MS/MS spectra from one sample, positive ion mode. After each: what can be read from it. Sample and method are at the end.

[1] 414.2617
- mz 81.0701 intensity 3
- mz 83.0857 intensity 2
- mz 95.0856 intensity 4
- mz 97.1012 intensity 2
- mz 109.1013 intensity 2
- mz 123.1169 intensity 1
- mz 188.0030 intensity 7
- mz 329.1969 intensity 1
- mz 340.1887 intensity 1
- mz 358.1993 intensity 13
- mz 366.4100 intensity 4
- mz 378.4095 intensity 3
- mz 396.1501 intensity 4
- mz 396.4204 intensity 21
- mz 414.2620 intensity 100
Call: Composition C23H37NNaO4+; not identified further. This ion alone may not settle the call. tR 10.3 min.

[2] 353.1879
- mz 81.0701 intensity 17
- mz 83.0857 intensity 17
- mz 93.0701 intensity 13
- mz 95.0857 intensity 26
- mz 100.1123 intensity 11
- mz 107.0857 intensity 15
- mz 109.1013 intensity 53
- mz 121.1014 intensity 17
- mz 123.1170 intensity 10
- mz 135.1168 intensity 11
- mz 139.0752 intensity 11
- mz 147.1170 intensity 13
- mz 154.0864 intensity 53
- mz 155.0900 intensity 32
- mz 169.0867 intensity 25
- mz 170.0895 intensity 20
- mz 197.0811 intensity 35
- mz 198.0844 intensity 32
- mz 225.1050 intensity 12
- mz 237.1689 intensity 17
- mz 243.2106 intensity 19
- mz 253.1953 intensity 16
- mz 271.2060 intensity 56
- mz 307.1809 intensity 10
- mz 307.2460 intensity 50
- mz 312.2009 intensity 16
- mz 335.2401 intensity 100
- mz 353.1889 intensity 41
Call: Small ions: 154.0864 C8H12NO2+, 109.1013 C8H13+, 95.0857 C7H11+. tR 10.6 min.

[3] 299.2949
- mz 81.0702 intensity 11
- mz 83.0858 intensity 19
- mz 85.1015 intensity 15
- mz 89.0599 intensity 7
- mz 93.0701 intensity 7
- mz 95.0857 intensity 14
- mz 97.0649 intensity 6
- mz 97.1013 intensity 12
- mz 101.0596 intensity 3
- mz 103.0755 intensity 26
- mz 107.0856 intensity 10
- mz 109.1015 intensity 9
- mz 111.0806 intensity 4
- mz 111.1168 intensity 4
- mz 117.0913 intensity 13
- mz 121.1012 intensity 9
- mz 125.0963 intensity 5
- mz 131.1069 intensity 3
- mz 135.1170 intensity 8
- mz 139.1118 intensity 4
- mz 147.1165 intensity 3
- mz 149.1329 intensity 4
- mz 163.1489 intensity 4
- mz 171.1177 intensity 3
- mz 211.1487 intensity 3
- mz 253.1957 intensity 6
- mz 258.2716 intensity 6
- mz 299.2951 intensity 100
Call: Tentatively Methyl stearate, CCCCCCCCCCCCCCCCCC(=O)OC or a related isomer (C19H38O2, [M+H]+). Class: Fatty Acyls. tR 11.2 min.
Chance of each structure for C19H38O2 [M+H]+: Methyl stearate, CCCCCCCCCCCCCCCCCC(=O)OC (25%); something else (75%)

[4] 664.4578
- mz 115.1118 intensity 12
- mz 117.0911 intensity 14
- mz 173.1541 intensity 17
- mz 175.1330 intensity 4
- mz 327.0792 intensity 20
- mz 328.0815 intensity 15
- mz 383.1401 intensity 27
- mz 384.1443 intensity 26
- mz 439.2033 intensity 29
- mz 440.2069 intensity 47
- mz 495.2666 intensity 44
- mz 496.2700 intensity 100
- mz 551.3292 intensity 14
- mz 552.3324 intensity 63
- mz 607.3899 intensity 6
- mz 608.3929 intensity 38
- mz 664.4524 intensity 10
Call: Best ion formula, uncertain: C42H64O4P+. The selected precursor is its M+1 isotope peak. tR 12.3 min.

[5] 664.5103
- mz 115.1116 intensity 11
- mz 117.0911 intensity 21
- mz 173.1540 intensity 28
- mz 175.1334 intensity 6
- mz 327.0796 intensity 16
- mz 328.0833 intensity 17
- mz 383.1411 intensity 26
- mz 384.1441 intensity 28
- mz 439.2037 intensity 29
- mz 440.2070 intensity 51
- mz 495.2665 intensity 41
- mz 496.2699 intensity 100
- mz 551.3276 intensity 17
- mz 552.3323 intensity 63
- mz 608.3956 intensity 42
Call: Small ions: 173.1540 C10H21O2+, 117.0911 C6H13O2+, 115.1116 C7H15O+. tR 12.3 min.

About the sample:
Source given for the study: environmental samples
Instrument: Q Exactive
Method: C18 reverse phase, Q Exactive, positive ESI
Extract: solid phase extraction (PPL), methanol
Material: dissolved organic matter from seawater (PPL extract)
Title: Lab ETNP 2017 and 2018
Tags: DOM, marine metabolomes
